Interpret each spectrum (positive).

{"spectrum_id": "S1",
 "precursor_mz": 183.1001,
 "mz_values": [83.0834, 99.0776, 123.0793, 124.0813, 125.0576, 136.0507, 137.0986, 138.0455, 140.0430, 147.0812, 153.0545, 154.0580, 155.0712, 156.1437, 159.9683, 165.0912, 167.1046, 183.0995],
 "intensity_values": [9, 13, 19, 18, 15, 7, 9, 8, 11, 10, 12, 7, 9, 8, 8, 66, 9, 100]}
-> The ion is C10H15O3+. This scan alone may not settle the call. Retention time: 2.1 min.

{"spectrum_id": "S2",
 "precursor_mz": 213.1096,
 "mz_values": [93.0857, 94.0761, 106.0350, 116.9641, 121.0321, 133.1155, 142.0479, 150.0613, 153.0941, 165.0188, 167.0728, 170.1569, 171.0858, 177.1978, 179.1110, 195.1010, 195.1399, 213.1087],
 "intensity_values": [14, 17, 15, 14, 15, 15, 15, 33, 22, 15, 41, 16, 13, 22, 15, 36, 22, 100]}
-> By mass alone: 171.0858 C6H11N4O2+. Retention time: 1.9 min.

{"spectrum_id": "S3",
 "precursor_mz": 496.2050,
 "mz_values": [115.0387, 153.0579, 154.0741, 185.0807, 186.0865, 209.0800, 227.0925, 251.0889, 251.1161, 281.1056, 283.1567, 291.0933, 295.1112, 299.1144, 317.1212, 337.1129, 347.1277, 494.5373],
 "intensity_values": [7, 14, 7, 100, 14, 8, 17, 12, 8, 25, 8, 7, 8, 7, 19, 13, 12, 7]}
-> Tentative composition C20H34NO13+. Estimated probability 0.59. Retention time: 2.0 min.
Structure candidates for C20H30O13 [M+NH4]+, most likely first: COc1cc(OC2OC(COC3OCC(O)C(O)C3O)C(O)C(O)C2O)cc(OC)c1OC, p=0.08; Kelampayoside A, COc1cc(OC2OC(COC3OCC(O)(CO)C3O)C(O)C(O)C2O)cc(OC)c1OC, p=0.05; not listed, p=0.87
Assigned peaks: 337.1129 C13H21O10+; 317.1212 C14H21O8+; 251.0889 C13H15O5+; 227.0925 C14H13NO2+•; 209.0800 C11H13O4+; 185.0807 C9H13O4+; 153.0579 C11H7N+•; 115.0387 C5H7O3+

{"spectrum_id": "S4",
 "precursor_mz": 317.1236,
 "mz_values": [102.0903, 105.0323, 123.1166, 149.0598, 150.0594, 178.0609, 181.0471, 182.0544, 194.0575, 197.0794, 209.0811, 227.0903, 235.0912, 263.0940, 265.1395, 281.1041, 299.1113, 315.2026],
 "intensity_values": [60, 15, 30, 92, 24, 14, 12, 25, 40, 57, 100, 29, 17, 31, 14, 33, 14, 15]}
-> Ion C14H21O8+, likely [M+H]+ of C14H20O8; structure open. Estimated probability 0.89. Retention time: 2.3 min.
Assigned peaks: 299.1113 C14H19O7+ (loss of H2O); 227.0903 C11H15O5+ (loss of C3H6O3); 209.0811 C11H13O4+; 197.0794 C10H13O4+; 194.0575 C10H10O4+•; 178.0609 C10H10O3+•; 149.0598 C9H9O2+; 123.1166 C9H15+; 105.0323 C7H5O+

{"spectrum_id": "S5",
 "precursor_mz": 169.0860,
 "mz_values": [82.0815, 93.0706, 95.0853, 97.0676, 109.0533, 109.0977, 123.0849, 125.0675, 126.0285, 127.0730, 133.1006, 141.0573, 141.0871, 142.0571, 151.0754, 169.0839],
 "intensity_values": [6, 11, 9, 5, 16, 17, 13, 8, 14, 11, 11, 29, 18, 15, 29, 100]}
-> Ion C9H13O3+, likely [M+H]+ of C9H12O3; structure open. Retention time: 2.0 min.

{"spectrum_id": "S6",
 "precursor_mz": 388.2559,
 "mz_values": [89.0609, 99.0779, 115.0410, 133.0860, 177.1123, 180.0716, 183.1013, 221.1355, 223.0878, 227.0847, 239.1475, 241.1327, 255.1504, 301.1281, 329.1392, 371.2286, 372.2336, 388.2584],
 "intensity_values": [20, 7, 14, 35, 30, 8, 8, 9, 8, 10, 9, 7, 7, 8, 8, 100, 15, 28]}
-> Likely Octaethylene glycol, OCCOCCOCCOCCOCCOCCOCCOCCO (C16H34O9, [M+NH4]+). This scan alone may not settle the call. Estimated probability 0.74. Retention time: 2.0 min.
Structure candidates for C16H34O9 [M+NH4]+, most likely first: Octaethylene glycol, OCCOCCOCCOCCOCCOCCOCCOCCO, p=0.74; not listed, p=0.26
Assigned peaks: 371.2286 C16H35O9+ (loss of NH3); 239.1475 C10H23O6+ from *OCCOCCOCCOCCOCCO; 183.1013 C10H15O3+; 177.1123 C8H17O4+ from *CCOCCOCCOCCO; 133.0860 C6H13O3+ from *CCOCCOCCO

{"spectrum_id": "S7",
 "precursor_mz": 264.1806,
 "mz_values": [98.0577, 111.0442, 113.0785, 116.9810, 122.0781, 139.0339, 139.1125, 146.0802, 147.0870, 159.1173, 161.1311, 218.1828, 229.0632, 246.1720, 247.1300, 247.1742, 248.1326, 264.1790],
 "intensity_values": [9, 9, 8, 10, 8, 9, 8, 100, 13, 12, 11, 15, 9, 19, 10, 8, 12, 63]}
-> Tentative composition C12H26NO5+. Estimated probability 0.59. Retention time: 2.2 min.
Assigned peaks: 264.1790 C12H26NO5+ (precursor); 146.0802 C6H12NO3+; 111.0442 C6H7O2+

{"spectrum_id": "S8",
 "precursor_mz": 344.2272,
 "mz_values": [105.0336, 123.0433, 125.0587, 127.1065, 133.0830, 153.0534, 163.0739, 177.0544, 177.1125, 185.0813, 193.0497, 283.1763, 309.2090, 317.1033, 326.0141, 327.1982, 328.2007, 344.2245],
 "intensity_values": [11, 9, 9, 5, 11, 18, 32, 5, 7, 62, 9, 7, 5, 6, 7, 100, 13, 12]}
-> Likely heptaethylene glycol, OCCOCCOCCOCCOCCOCCOCCO (C14H30O8, [M+NH4]+). This scan alone may not settle the call. Estimated probability 0.89. Retention time: 2.2 min.
Structure candidates for C14H30O8 [M+NH4]+, most likely first: heptaethylene glycol, OCCOCCOCCOCCOCCOCCOCCO, p=0.89; not listed, p=0.11
Assigned peaks: 344.2245 C14H34NO8+ (precursor); 327.1982 C14H31O8+ (loss of NH3); 185.0813 C9H13O4+; 177.1125 C8H17O4+ from *CCOCCOCCOCCO; 163.0739 C10H11O2+; 153.0534 C8H9O3+; 125.0587 C7H9O2+; 123.0433 C7H7O2+; 105.0336 C7H5O+

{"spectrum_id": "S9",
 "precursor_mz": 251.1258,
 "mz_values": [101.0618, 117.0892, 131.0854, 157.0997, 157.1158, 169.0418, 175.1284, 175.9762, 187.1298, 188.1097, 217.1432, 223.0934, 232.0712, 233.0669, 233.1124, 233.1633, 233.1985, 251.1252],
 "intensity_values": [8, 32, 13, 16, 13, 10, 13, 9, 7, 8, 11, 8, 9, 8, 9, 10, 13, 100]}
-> Tentative composition C12H20NaO4+. This scan alone may not settle the call. Retention time: 2.0 min.

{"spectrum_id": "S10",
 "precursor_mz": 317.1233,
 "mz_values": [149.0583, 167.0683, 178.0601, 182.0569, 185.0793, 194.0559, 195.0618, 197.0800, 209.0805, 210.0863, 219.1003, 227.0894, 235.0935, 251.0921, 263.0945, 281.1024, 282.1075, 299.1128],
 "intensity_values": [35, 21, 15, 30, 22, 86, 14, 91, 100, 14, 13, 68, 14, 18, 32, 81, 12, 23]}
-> Ion C14H21O8+, likely [M+H]+ of C14H20O8; structure open. Estimated probability 0.87. Retention time: 2.4 min.
Assigned peaks: 299.1128 C14H19O7+ (loss of H2O); 281.1024 C14H17O6+ (loss of 2 H2O); 251.0921 C13H15O5+ (loss of CH6O3); 227.0894 C11H15O5+ (loss of C3H6O3); 219.1003 C13H15O3+ (loss of CH6O5); 209.0805 C11H13O4+; 197.0800 C10H13O4+; 194.0559 C10H10O4+•; 185.0793 C9H13O4+; 182.0569 C9H10O4+•; 167.0683 C9H11O3+; 149.0583 C9H9O2+

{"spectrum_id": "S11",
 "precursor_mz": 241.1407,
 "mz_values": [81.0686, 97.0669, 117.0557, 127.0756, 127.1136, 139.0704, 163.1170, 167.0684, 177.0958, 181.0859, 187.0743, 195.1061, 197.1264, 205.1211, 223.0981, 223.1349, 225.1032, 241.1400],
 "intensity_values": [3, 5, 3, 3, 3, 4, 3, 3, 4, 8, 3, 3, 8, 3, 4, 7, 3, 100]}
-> Tentative composition C11H22NaO4+. This scan alone may not settle the call. Retention time: 2.4 min.

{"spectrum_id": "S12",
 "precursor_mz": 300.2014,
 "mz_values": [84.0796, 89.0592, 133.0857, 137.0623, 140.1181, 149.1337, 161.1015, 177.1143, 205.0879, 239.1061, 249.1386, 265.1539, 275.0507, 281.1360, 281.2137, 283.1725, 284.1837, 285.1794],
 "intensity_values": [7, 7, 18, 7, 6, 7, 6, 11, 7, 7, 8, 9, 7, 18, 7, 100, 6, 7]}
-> Tentative composition C12H30NO7+. This ion alone may not settle the call. Estimated probability 0.68. Retention time: 2.1 min.
Assigned peaks: 283.1725 C12H27O7+ (loss of NH3); 133.0857 C6H13O3+; 89.0592 C4H9O2+

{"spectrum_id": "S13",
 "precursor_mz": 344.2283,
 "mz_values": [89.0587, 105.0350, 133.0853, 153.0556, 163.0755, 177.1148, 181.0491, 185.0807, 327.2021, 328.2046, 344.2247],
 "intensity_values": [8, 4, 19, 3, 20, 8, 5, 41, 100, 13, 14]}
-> [M+NH4]+ of C14H30O8: heptaethylene glycol, OCCOCCOCCOCCOCCOCCOCCO. Likely class: Organooxygen compounds. This scan alone may not settle the call. Estimated probability 0.91. Retention time: 2.3 min.
Structure candidates for C14H30O8 [M+NH4]+, most likely first: heptaethylene glycol, OCCOCCOCCOCCOCCOCCOCCO, p=0.91; not listed, p=0.09
Assigned peaks: 344.2247 C14H34NO8+ (precursor); 327.2021 C14H31O8+ (loss of NH3); 185.0807 C9H13O4+; 163.0755 C10H11O2+; 133.0853 C6H13O3+ from *CCOCCOCCO; 89.0587 C4H9O2+ from *CCOCCO

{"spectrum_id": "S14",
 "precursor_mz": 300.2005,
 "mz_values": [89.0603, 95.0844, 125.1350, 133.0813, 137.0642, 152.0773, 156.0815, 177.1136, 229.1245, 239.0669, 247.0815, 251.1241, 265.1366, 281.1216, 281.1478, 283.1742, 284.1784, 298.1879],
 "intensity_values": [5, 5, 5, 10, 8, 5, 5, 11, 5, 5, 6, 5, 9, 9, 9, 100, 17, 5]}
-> Likely Hexaethylene glycol, OCCOCCOCCOCCOCCOCCO (C12H26O7, [M+NH4]+). This scan alone may not settle the call. Estimated probability 0.83. Retention time: 2.1 min.
Structure candidates for C12H26O7 [M+NH4]+, most likely first: Hexaethylene glycol, OCCOCCOCCOCCOCCOCCO, p=0.83; not listed, p=0.17
Assigned peaks: 283.1742 C12H27O7+ (loss of NH3); 95.0844 C7H11+; 89.0603 C4H9O2+ from *CCOCCO

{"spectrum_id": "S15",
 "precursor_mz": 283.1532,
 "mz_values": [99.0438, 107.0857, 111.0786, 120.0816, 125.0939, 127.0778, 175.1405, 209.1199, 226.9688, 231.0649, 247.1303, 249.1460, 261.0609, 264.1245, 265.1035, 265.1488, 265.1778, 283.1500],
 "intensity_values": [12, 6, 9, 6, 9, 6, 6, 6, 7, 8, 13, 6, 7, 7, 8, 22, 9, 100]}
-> Losses from the precursor: 2 H2O to 247.1303. By mass alone: 107.0857 C8H11+. Retention time: 2.3 min.

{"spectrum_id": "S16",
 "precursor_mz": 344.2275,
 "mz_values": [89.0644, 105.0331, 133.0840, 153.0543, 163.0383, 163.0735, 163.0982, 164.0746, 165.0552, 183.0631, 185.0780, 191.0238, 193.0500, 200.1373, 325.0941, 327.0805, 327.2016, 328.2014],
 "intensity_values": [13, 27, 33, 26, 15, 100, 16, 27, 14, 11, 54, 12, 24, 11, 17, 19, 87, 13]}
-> [M+NH4]+ of C14H30O8: heptaethylene glycol, OCCOCCOCCOCCOCCOCCOCCO. This scan alone may not settle the call. Estimated probability 0.91. Retention time: 2.1 min.
Structure candidates for C14H30O8 [M+NH4]+, most likely first: heptaethylene glycol, OCCOCCOCCOCCOCCOCCOCCO, p=0.91; not listed, p=0.09
Assigned peaks: 327.2016 C14H31O8+ (loss of NH3); 183.0631 C9H11O4+; 165.0552 C9H9O3+; 163.0982 C10H13NO+•; 163.0735 C10H11O2+; 153.0543 C8H9O3+; 105.0331 C7H5O+

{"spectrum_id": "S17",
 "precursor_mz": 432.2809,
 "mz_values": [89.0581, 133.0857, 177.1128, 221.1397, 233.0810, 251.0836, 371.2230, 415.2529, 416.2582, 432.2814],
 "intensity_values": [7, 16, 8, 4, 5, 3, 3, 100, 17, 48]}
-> Likely Nonaethylene glycol, OCCOCCOCCOCCOCCOCCOCCOCCOCCO (C18H38O10, [M+NH4]+). Estimated probability 0.83. Retention time: 2.4 min.
Structure candidates for C18H38O10 [M+NH4]+, most likely first: Nonaethylene glycol, OCCOCCOCCOCCOCCOCCOCCOCCOCCO, p=0.83; not listed, p=0.17
Assigned peaks: 432.2814 C18H42NO10+ (precursor); 415.2529 C18H39O10+ (loss of NH3); 133.0857 C6H13O3+ from *CCOCCOCCO; 89.0581 C4H9O2+ from *CCOCCO

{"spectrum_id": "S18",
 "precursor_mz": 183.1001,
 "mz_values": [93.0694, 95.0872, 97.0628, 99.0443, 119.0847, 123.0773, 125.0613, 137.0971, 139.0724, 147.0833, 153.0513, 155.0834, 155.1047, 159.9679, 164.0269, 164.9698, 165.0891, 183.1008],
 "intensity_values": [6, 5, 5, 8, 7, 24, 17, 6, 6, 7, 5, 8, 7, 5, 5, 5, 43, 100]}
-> The ion is C10H15O3+. This scan alone may not settle the call. Retention time: 1.9 min.

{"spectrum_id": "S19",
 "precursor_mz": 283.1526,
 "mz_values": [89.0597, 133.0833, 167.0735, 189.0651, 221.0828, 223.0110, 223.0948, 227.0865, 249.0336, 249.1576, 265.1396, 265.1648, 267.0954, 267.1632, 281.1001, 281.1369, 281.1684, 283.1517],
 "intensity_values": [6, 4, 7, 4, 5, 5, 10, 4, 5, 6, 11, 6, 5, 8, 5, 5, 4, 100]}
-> Tentative composition C15H23O5+. This scan alone may not settle the call. Retention time: 2.0 min.

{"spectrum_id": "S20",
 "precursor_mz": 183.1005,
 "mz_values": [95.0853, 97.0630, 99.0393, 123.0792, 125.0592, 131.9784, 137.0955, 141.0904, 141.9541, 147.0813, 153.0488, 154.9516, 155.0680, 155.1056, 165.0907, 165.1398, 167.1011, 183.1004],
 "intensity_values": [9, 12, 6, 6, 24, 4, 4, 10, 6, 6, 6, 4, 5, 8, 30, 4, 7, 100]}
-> Ion C10H15O3+, likely [M+H]+ of C10H14O3; structure open. This scan alone may not settle the call. Estimated probability 0.84. Retention time: 1.9 min.
Assigned peaks: 183.1004 C10H15O3+ (precursor); 165.0907 C10H13O2+ (loss of H2O); 155.1056 C9H15O2+ (loss of CO); 141.0904 C8H13O2+ (loss of C2H2O); 137.0955 C9H13O+ (loss of CH2O2); 125.0592 C7H9O2+ (loss of C3H6O); 123.0792 C8H11O+ (loss of C2H4O2); 95.0853 C7H11+ (loss of C3H4O3)

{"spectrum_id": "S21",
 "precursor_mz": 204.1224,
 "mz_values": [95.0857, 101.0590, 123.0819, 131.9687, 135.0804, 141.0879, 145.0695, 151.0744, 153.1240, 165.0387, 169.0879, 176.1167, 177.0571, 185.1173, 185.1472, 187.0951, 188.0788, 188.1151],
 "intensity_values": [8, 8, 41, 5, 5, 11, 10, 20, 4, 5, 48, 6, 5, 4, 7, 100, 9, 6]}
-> Ion C9H18NO4+, likely [M+NH4]+ of C9H14O4; structure open. This scan alone may not settle the call. Estimated probability 0.89. Retention time: 2.3 min.
Assigned peaks: 187.0951 C9H15O4+ (loss of NH3); 151.0744 C9H11O2+ (loss of 2 H2O + NH3); 101.0590 C5H9O2+; 95.0857 C7H11+

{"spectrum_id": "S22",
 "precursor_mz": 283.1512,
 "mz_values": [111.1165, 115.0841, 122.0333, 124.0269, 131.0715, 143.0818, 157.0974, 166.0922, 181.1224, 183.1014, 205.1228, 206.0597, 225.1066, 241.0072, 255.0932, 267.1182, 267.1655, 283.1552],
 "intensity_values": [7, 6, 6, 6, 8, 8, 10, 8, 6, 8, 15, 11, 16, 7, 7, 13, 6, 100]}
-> By mass alone: 111.1165 C8H15+. Retention time: 1.9 min.

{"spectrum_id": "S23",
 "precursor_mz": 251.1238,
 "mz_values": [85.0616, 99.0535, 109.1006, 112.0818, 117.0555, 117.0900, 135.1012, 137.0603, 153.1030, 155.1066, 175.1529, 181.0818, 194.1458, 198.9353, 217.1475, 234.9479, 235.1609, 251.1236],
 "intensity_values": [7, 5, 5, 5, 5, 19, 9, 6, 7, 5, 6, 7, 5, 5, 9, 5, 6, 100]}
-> Tentative composition C12H20NaO4+. This scan alone may not settle the call. Retention time: 2.1 min.

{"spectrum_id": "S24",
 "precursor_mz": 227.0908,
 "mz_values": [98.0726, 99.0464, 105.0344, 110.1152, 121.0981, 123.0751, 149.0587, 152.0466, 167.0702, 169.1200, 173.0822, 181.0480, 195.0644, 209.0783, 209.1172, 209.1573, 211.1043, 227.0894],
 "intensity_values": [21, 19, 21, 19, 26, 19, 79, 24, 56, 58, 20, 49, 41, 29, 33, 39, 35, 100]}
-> Tentative composition C11H15O5+. Retention time: 2.3 min.

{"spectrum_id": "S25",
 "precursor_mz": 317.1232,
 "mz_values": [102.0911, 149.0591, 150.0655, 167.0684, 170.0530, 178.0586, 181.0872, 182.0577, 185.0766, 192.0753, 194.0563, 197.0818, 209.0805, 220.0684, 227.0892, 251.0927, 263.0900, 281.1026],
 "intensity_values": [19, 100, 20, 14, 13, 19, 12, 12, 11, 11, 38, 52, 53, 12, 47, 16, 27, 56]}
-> Ion C14H21O8+, likely [M+H]+ of C14H20O8; structure open. Estimated probability 0.87. Retention time: 2.3 min.
Assigned peaks: 281.1026 C14H17O6+ (loss of 2 H2O); 263.0900 C14H15O5+ (loss of 3 H2O); 227.0892 C11H15O5+ (loss of C3H6O3); 209.0805 C11H13O4+; 194.0563 C10H10O4+•; 182.0577 C9H10O4+•; 167.0684 C9H11O3+; 149.0591 C9H9O2+

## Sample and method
Species named by the depositors: Homo sapiens
Instrument: maXis
Preparation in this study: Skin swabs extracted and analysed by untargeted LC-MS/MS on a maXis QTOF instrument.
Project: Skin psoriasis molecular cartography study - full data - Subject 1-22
